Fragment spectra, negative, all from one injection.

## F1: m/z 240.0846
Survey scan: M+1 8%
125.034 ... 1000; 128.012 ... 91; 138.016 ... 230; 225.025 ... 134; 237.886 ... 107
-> Composition C9H15NNaO5-; not identified further. Another ion of the same compound would help confirm this. Observed at 3.2 min. CE 35.

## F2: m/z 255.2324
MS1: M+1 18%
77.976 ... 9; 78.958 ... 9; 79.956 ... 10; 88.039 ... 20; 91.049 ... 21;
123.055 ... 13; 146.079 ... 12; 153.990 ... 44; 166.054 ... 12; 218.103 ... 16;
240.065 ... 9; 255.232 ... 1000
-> Composition C16H31O2-; not identified further. Observed at 3.3 min. CE 35.

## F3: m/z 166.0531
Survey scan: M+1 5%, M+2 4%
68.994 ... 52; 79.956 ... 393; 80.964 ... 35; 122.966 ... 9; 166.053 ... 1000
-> Likely inorganic or metal-containing ion. A better scan would help confirm this. (p = 0.78). Observed at 3.4 min. CE 35.

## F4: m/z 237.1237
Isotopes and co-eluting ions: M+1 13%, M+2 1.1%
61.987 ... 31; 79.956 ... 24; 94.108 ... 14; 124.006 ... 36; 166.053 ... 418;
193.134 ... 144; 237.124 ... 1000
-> Ion formula probably C12H17N2O3-. A better scan would help confirm this. Observed at 3.2 min. CE 35.

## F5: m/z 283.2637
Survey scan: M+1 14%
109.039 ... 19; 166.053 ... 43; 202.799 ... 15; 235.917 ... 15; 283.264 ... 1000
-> Composition C18H35O2-; not identified further. Observed at 3.3 min. CE 35.

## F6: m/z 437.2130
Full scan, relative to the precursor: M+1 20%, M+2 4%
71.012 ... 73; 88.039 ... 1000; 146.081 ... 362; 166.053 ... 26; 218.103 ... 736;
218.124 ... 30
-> Composition C18H33N2O10-; not identified further. Observed at 3.3 min. CE 35.

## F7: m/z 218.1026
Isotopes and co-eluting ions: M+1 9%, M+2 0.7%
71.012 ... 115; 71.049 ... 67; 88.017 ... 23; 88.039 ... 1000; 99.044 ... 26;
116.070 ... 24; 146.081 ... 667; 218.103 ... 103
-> Best structure, with high confidence: pantothenic acid, CC(C)(CO)C(O)C(=O)NCCC(=O)O (C9H17NO5, [M-H]-). Observed at 3.5 min. CE 35.

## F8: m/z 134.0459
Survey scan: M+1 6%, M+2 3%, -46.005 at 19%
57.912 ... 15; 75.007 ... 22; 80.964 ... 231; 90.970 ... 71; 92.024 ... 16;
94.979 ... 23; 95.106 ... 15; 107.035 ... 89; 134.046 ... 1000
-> Mass differences fit HCN to 107.035. By mass alone: 107.035 C3H7O4-. No confident formula. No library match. Observed at 3.3 min. CE 35.

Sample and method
Source: Mus musculus
Instrument: Thermo Q Exactive Orbitrap
Time: embryonic day 18
Treatment: 13C-glucose infusion of dam for 3 hours
Genotype: Akita diabetic dam
Health: diabetic pregnancy (hyperglycemic)
Material: fetal brain
Sample: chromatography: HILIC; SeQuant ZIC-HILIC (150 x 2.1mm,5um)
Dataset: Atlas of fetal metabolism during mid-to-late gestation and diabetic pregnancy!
